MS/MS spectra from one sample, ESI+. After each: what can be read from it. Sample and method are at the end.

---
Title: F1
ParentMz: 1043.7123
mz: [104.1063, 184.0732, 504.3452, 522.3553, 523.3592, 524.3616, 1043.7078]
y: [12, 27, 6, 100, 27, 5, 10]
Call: The ion is C52H105N2O14P2+. Some main peaks are unassigned, so the spectrum may be mixed. RT = 6.8 min

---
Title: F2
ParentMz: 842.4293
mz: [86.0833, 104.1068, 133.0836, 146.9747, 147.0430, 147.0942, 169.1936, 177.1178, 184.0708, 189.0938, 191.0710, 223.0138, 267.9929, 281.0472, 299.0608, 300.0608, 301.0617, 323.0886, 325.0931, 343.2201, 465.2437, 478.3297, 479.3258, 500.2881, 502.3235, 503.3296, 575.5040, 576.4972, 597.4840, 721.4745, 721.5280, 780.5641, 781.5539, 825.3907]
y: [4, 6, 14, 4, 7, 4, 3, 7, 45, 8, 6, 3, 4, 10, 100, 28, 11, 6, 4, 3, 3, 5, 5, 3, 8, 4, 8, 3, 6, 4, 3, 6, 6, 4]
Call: Reads as siloxane background ion. RT = 7.3 min

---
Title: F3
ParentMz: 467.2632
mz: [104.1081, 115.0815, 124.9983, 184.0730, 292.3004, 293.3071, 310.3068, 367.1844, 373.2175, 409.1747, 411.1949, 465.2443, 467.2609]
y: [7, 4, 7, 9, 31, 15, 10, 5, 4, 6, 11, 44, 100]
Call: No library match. No formula scored well. Mass differences fit C4H8 to 411.1949. Small ions: 104.1081 C5H14NO+. Often a marker: 104.1081 (choline); isomers are possible. RT = 6.9 min

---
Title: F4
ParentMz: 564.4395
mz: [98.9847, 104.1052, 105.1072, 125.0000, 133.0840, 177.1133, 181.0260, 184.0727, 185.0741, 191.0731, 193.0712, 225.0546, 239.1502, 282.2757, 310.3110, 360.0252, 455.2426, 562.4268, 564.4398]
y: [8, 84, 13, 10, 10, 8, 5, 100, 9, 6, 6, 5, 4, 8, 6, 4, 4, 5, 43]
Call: A weak lead: LPC O-22:1, C30H62NO6P, [M+H]+. RT = 8.6 min.
Annotated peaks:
  m/z 98.9847 H4O4P+
  m/z 104.1052 C5H14NO+
  m/z 125.0000 C2H6O4P+
  m/z 282.2757 C18H36NO+
  m/z 310.3110 C20H40NO+
  m/z 564.4398 C30H63NO6P+ (precursor)

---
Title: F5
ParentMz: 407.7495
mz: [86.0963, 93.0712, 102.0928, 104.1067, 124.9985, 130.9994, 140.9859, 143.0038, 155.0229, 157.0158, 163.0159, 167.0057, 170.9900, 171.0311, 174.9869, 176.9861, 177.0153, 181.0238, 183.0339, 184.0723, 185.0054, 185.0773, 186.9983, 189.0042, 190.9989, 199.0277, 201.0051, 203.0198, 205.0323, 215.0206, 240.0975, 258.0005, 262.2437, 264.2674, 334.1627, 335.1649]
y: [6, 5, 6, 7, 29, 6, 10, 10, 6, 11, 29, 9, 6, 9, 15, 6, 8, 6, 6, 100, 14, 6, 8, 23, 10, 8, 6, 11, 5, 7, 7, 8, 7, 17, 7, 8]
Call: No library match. No formula scored well. Small ions: 104.1067 C5H14NO+, 93.0712 C7H9+, 86.0963 C5H12N+. RT = 8.1 min

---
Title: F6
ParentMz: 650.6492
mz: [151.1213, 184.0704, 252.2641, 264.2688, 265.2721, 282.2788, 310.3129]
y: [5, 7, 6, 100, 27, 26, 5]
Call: A weak lead: Cer 42:1;O2, C42H83NO3, [M+H]+. RT = 10.1 min.
Annotated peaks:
  m/z 264.2688 C18H34N+
  m/z 282.2788 C18H36NO+

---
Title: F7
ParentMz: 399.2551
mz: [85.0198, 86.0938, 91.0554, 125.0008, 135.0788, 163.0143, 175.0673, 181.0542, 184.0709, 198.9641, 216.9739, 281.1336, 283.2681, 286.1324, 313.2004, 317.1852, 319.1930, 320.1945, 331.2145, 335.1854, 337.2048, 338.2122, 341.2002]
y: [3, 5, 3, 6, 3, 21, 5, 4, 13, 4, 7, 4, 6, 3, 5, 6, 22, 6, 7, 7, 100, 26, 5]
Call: Ion formula probably C18H40O7P+. A better scan would help confirm this. Some main peaks are unassigned, so the spectrum may be mixed. RT = 6.7 min

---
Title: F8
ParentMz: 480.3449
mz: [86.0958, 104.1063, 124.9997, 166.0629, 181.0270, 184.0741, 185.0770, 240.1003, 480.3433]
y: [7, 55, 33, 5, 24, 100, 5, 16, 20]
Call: The ion is C24H51NO6P+. RT = 6.8 min

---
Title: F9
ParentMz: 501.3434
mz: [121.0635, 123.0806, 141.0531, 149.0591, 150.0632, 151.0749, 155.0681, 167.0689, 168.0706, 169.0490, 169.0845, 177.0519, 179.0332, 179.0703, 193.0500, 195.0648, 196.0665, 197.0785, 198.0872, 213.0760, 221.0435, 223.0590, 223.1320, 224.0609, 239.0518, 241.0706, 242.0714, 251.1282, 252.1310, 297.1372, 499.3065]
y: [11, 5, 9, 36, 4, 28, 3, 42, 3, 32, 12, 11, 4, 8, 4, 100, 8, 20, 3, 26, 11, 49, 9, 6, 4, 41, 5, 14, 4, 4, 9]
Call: Ion formula probably C27H49O8+. This ion alone may not settle the call. RT = 8.3 min.
Annotated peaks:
  m/z 121.0635 C8H9O+
  m/z 123.0806 C8H11O+
  m/z 141.0531 C7H9O3+
  m/z 149.0591 C9H9O2+
  m/z 151.0749 C9H11O2+
  m/z 167.0689 C9H11O3+
  m/z 169.0490 C8H9O4+
  m/z 169.0845 C9H13O3+
  m/z 177.0519 C10H9O3+
  m/z 179.0332 C9H7O4+
  m/z 179.0703 C10H11O3+
  m/z 195.0648 C10H11O4+
  m/z 197.0785 C10H13O4+
  m/z 213.0760 C10H13O5+
  m/z 221.0435 C11H9O5+
  m/z 223.0590 C11H11O5+
  m/z 223.1320 C13H19O3+
  m/z 241.0706 C11H13O6+
  m/z 251.1282 C14H19O4+

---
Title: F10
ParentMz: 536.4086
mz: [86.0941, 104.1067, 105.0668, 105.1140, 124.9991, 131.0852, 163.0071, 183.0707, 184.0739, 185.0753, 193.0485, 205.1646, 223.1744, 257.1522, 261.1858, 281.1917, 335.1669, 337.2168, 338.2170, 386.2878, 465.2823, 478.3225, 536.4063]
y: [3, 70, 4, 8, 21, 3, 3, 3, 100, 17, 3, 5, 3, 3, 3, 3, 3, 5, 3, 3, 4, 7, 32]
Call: The ion is C28H59NO6P+. RT = 7.7 min

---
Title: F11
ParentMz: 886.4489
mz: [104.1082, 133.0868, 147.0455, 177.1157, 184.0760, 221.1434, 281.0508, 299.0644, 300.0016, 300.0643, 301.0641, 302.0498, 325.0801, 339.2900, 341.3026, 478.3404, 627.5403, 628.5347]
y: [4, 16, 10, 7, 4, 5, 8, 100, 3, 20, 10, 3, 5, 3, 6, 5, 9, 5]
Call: Reads as siloxane background ion. RT = 7.3 min

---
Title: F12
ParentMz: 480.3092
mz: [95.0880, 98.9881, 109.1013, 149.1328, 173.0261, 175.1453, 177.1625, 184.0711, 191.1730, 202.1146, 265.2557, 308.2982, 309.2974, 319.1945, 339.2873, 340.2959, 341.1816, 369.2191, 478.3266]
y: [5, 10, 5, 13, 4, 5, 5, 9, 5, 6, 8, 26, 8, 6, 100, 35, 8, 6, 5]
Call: The ion is C23H47NO7P+. Class: Glycerophospholipids. A better scan would help confirm this. RT = 6.7 min.
Annotated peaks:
  m/z 109.1013 C8H13+
  m/z 149.1328 C11H17+
  m/z 175.1453 C13H19+
  m/z 177.1625 C13H21+
  m/z 184.0711 C5H15NO4P+
  m/z 339.2873 C21H39O3+
  m/z 369.2191 C20H34O4P+

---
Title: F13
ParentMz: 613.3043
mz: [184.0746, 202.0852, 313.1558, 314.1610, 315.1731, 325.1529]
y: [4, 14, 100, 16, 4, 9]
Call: Ion formula probably C35H41N4O6+. A better scan would help confirm this. RT = 6.7 min.
Annotated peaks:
  m/z 202.0852 C12H12NO2+
  m/z 315.1731 C23H23O+

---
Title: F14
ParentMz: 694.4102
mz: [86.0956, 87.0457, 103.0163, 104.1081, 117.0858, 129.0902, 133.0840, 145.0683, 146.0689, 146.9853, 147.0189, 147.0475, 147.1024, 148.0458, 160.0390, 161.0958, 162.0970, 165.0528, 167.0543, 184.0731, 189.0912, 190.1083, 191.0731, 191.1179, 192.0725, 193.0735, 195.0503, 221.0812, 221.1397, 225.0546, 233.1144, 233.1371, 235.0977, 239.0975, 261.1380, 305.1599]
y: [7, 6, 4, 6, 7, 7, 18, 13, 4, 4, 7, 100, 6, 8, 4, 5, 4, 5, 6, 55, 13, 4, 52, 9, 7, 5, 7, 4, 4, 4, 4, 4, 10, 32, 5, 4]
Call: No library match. No formula scored well. Small ions: 104.1081 C5H14NO+, 86.0956 C5H12N+. RT = 7.3 min

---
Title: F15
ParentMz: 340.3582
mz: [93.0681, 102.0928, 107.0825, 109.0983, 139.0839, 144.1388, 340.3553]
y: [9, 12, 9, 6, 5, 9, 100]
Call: The ion is C22H46NO+. A better scan would help confirm this. RT = 9.7 min

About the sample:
Species: Homo sapiens
MS platform: maXis
Material: plasma
Study: S aureus infection biomarkers
Accession: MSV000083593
